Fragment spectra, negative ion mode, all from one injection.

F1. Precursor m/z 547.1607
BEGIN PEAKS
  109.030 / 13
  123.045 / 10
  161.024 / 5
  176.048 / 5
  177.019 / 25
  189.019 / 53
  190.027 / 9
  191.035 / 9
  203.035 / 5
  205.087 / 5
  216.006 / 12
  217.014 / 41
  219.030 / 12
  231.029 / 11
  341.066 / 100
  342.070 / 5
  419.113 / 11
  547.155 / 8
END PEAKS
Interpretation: C30H27O10-; most likely C30H28O10 as [M-H]-. No structure assigned. CE 27.5.
Peak formulas, by exact mass: 109.030 C6H5O2- | 123.045 C7H7O2- | 161.024 C9H5O3- | 177.019 C9H5O4- | 191.035 C10H7O4- | 203.035 C11H7O4- | 205.087 C12H13O3- | 219.030 C11H7O5- | 231.029 C12H7O5- | 341.066 C18H13O7- | 419.113 C24H19O7-

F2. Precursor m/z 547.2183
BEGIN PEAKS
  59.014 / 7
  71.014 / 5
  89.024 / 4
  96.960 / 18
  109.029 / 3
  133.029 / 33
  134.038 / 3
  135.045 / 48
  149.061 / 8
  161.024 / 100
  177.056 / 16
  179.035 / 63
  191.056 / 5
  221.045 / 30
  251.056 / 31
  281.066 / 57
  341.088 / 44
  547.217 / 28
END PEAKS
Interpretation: [M-H]- of C28H36O11; a weak lead is CC1=CC(=O)CC(C)(C)C1(O)C=CC(C)OC1OC(COC(=O)C=Cc2ccc(O)c(O)c2)C(O)C(O)C1O or something close to it. CE 27.5.
Peak formulas, by exact mass: 59.014 C2H3O2- | 71.014 C3H3O2- | 133.029 C8H5O2- | 135.045 C8H7O2- | 149.061 C9H9O2- | 161.024 C9H5O3- | 177.056 C10H9O3- | 179.035 C9H7O4- | 191.056 C7H11O6- | 221.045 C11H9O5- | 251.056 C12H11O6- | 281.066 C13H13O7- | 341.088 C15H17O9- | 547.217 precursor
Ranked candidates for C28H36O11 [M-H]-: CC1=CC(=O)CC(C)(C)C1(O)C=CC(C)OC1OC(COC(=O)C=Cc2ccc(O)c(O)c2)C(O)C(O)C1O (0.20) | CC(=O)C=CC1=C(C)C(O)C(OC2OC(COC(=O)C=Cc3ccc(O)c(O)c3)C(O)C(O)C2O)CC1(C)C (0.16) | other (0.64)

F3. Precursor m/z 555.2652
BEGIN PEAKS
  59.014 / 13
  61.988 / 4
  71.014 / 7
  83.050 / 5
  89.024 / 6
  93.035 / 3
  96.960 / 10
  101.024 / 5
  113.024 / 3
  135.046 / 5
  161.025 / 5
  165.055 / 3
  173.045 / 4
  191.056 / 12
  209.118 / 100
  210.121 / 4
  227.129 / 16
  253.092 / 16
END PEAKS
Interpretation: Low-mass fragments fit 101.024 C4H5O3-, 89.024 C3H5O3-, 71.014 C3H3O2-, 59.014 C2H3O2-. No confident formula. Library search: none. CE 27.5.

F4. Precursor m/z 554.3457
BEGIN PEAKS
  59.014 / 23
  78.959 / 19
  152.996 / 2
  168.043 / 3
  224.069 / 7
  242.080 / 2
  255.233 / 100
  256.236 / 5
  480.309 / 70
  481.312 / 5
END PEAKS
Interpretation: Likely the lipid LPC 16:0 (C24H50NO7P, [M+CH3COO]-). CE 27.5.
Peak formulas, by exact mass: 59.014 C2H3O2- | 78.959 O3P- | 224.069 C7H15NO5P- | 255.233 C16H31O2- | 480.309 C23H47NO7P-

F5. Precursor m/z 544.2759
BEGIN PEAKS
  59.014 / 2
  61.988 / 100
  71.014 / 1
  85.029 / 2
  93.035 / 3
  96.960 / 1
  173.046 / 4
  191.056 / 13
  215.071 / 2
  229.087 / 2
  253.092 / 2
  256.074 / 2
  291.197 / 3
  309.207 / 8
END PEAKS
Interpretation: Tentative composition C26H42NO11-. CE 27.5.
Peak formulas, by exact mass: 191.056 C7H11O6- | 309.207 C18H29O4-

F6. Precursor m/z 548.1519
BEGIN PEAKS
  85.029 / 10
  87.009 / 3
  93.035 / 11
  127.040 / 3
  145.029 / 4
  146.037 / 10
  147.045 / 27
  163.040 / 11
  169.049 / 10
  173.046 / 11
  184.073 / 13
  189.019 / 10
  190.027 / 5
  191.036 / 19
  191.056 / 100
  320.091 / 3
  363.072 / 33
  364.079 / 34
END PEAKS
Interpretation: Low-mass fragments fit 93.035 C6H5O-, 85.029 C4H5O2-. Candidate ion formulas, none certain: C24H26N3O12- 0.48. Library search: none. CE 27.5.

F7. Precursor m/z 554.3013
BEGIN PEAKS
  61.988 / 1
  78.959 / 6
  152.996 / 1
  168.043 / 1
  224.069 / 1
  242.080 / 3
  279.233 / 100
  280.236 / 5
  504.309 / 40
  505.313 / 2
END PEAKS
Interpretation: Likely the lipid LPC 18:2 (C26H50NO7P, [M+Cl]-). CE 27.5.
Peak formulas, by exact mass: 279.233 C18H31O2-

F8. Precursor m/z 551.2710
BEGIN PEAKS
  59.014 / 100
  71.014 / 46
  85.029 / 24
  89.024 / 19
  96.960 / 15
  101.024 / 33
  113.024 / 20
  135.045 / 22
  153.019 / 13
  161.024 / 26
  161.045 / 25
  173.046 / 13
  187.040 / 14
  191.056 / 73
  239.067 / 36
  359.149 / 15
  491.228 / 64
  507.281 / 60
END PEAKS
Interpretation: C25H43O13-; most likely C24H42O11 as [M+HCOO]-. No structure assigned. CE 27.5.
Peak formulas, by exact mass: 59.014 C2H3O2- | 71.014 C3H3O2- | 85.029 C4H5O2- | 89.024 C3H5O3- | 101.024 C4H5O3- | 113.024 C5H5O3- | 135.045 C8H7O2- | 153.019 C7H5O4- | 161.024 C9H5O3- | 161.045 C6H9O5- | 173.046 C7H9O5- | 187.040 C11H7O3- | 191.056 C7H11O6- | 507.281 C24H43O11-

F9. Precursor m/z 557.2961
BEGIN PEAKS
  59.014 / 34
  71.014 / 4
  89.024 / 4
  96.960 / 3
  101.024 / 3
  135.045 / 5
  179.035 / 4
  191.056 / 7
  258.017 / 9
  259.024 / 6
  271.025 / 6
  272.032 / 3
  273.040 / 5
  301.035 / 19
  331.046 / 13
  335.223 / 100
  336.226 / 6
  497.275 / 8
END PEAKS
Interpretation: C28H45O11-; most likely C26H42O9 as [M+CH3COO]-. No structure assigned. CE 27.5.
Peak formulas, by exact mass: 59.014 C2H3O2- | 71.014 C3H3O2- | 135.045 C8H7O2- | 191.056 C7H11O6- | 259.024 C13H7O6- | 273.040 C14H9O6- | 301.035 C15H9O7- | 335.223 C20H31O4- | 497.275 C26H41O9-

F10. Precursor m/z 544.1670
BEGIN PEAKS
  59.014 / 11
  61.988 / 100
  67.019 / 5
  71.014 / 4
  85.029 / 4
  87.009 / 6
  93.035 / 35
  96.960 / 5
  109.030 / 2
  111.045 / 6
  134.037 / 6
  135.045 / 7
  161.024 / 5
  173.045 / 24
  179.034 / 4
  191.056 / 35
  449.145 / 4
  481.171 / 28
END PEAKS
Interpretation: Low-mass fragments fit 111.045 C6H7O2-, 93.035 C6H5O-, 87.009 C3H3O3-, 67.019 C4H3O-, 59.014 C2H3O2-. Possible markers: 93.035 (phenolate). No confident formula. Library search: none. CE 27.5.

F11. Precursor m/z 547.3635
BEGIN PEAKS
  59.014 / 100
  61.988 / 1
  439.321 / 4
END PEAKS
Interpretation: Tentative composition C32H51O7-. CE 27.5.
Peak formulas, by exact mass: 59.014 C2H3O2-

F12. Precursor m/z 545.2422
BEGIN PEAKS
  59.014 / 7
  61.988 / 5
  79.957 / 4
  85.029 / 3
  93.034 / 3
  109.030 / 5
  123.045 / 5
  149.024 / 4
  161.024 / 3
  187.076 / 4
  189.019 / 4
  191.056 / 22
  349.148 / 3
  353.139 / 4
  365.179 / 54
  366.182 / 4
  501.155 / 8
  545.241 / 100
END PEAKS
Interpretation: Precursor loses C6H12O6 to 365.179. Low-mass fragments fit 123.045 C7H7O2-, 109.030 C6H5O2-, 93.034 C6H5O-, 85.029 C4H5O2-, 59.014 C2H3O2-. No confident formula. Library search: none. CE 27.5.

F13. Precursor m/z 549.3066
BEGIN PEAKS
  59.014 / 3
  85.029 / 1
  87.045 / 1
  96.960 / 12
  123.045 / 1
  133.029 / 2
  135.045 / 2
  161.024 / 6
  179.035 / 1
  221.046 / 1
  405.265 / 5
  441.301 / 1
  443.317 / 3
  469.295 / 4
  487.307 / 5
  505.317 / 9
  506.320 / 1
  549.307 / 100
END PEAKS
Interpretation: Tentative composition C30H45O9-. CE 27.5.
Peak formulas, by exact mass: 59.014 C2H3O2- | 85.029 C4H5O2- | 87.045 C4H7O2- | 123.045 C7H7O2- | 133.029 C8H5O2- | 135.045 C8H7O2- | 161.024 C9H5O3- | 179.035 C9H7O4- | 221.046 C11H9O5- | 405.265 C24H37O5- | 441.301 C28H41O4- | 443.317 C28H43O4- | 487.307 C29H43O6- | 505.317 C29H45O7- | 549.307 precursor

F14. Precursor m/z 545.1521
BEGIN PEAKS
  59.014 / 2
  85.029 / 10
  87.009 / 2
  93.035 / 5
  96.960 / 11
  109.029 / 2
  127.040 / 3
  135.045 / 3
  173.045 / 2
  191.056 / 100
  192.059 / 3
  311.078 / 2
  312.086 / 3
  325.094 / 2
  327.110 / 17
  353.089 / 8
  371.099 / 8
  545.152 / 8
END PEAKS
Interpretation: Tentative composition C23H29O15-. CE 27.5.
Peak formulas, by exact mass: 85.029 C4H5O2- | 93.035 C6H5O- | 191.056 C7H11O6- | 327.110 C15H19O8- | 353.089 C16H17O9- | 371.099 C16H19O10- | 545.152 precursor

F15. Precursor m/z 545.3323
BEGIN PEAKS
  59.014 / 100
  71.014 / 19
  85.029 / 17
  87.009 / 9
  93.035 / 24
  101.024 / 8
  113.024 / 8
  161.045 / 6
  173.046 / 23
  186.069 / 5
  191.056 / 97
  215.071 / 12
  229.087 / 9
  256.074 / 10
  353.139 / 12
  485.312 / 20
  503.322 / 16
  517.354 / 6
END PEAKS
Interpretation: Precursor loses C2H2O to 503.322, C2H4O2 to 485.312. Low-mass fragments fit 113.024 C5H5O3-, 101.024 C4H5O3-, 93.035 C6H5O-, 87.009 C3H3O3-, 85.029 C4H5O2-, 71.014 C3H3O2-, 59.014 C2H3O2-. Possible markers: 93.035 (phenolate). No confident formula. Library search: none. CE 27.5.

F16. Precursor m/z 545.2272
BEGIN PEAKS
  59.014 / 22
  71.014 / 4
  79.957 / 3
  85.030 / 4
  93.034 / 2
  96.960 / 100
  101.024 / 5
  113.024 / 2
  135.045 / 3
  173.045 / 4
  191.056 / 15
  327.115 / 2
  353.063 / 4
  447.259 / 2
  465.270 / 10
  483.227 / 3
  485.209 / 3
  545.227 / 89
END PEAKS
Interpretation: Low-mass fragments fit 101.024 C4H5O3-, 59.014 C2H3O2-. No confident formula. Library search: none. CE 27.5.

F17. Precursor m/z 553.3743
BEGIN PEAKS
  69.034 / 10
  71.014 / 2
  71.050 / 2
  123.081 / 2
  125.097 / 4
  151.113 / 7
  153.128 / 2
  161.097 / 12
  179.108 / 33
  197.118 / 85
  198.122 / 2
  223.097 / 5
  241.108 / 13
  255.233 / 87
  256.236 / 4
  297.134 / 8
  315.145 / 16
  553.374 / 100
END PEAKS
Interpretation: Tentative composition C31H53O8-. CE 27.5.
Peak formulas, by exact mass: 69.034 C4H5O- | 125.097 C8H13O- | 151.113 C10H15O- | 161.097 C11H13O- | 179.108 C11H15O2- | 197.118 C11H17O3- | 223.097 C12H15O4- | 241.108 C12H17O5- | 255.233 C16H31O2- | 315.145 C15H23O7- | 553.374 precursor

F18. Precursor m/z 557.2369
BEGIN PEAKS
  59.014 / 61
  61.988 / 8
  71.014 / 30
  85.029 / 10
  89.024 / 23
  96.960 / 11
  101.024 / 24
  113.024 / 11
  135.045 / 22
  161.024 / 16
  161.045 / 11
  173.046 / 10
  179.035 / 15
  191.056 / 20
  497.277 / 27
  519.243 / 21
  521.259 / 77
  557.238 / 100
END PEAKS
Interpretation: Low-mass fragments fit 113.024 C5H5O3-, 101.024 C4H5O3-, 89.024 C3H5O3-, 85.029 C4H5O2-, 71.014 C3H3O2-, 59.014 C2H3O2-. Possible markers: 89.024 (lactate). No confident formula. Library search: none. CE 27.5.

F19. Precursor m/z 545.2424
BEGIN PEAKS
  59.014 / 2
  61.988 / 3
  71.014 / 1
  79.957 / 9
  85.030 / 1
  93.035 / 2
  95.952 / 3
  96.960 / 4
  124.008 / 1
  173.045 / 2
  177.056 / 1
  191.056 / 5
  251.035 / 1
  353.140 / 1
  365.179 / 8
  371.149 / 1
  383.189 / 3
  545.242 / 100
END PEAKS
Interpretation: Precursor loses C6H10O5 to 383.189, C6H12O6 to 365.179. Low-mass fragments fit 93.035 C6H5O-, 85.030 C4H5O2-, 71.014 C3H3O2-, 59.014 C2H3O2-. Possible markers: 93.035 (phenolate). No confident formula. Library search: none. CE 27.5.

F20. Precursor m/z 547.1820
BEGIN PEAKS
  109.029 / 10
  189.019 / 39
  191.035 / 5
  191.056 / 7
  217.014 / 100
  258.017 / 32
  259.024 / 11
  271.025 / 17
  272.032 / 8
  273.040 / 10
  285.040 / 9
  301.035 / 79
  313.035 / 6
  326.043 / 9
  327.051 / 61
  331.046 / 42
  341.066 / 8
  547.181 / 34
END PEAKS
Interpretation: Tentative composition C27H31O12-. CE 27.5.
Peak formulas, by exact mass: 109.029 C6H5O2- | 191.035 C10H7O4- | 191.056 C7H11O6- | 259.024 C13H7O6- | 273.040 C14H9O6- | 301.035 C15H9O7- | 313.035 C16H9O7- | 327.051 C17H11O7- | 331.046 C16H11O8- | 341.066 C18H13O7- | 547.181 precursor

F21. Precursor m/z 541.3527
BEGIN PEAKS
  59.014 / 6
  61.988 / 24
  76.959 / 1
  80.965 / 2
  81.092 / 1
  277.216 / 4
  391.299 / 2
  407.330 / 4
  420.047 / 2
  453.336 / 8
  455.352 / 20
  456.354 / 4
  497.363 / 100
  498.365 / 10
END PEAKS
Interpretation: Precursor loses CO2 to 497.363, C3H2O3 to 455.352. Low-mass fragments fit 59.014 C2H3O2-. No confident formula. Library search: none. CE 27.5.

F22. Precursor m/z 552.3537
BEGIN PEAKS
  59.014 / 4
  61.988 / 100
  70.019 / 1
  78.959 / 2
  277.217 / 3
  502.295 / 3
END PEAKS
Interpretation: Tentative composition C30H50NO8-. CE 27.5.

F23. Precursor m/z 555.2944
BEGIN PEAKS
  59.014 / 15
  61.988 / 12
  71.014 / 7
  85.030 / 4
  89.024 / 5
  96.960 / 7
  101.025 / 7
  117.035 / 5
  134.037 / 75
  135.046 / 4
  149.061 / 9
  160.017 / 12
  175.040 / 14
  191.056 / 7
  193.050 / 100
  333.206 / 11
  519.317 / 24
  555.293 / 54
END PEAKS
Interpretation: Low-mass fragments fit 101.025 C4H5O3-, 89.024 C3H5O3-, 71.014 C3H3O2-, 59.014 C2H3O2-. No confident formula. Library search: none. CE 27.5.

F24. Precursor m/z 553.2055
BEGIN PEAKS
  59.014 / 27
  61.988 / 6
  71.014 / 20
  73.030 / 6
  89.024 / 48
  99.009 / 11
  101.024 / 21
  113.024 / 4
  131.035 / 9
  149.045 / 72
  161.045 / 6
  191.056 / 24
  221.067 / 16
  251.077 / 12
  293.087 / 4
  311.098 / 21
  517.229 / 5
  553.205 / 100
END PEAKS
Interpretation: C24H38ClO12-; most likely C24H38O12 as [M+Cl]-. No structure assigned. CE 27.5.
Peak formulas, by exact mass: 59.014 C2H3O2- | 71.014 C3H3O2- | 73.030 C3H5O2- | 89.024 C3H5O3- | 99.009 C4H3O3- | 101.024 C4H5O3- | 113.024 C5H5O3- | 131.035 C5H7O4- | 149.045 C5H9O5- | 161.045 C6H9O5- | 191.056 C7H11O6- | 221.067 C8H13O7- | 251.077 C9H15O8- | 311.098 C11H19O10- | 517.229 C24H37O12- | 553.205 precursor
Ranked candidates for C24H38O12 [M+Cl]-: CC(=O)C=CC12OC1(C)CC(OC1OC(COC3OCC(O)(CO)C3O)C(O)C(O)C1O)CC2(C)C (0.20) | CC(=O)C=C=C1C(C)(C)CC(O)CC1(C)OC1OC(COC2OCC(O)(CO)C2O)C(O)C(O)C1O (0.09) | other (0.71)

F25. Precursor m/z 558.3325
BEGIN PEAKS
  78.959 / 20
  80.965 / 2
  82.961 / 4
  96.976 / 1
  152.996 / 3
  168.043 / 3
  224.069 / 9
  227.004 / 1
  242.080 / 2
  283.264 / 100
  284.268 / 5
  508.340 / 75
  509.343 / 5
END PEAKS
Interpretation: Likely the lipid LPC 18:0 (C26H54NO7P, [M+Cl]-). CE 27.5.
Peak formulas, by exact mass: 283.264 C18H35O2-

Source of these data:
Source given for the study: Coffea arabica
Instrument: Q Exactive
Title: Reference metabolome of Coffea arabica, several tissues, redundant spectra removed
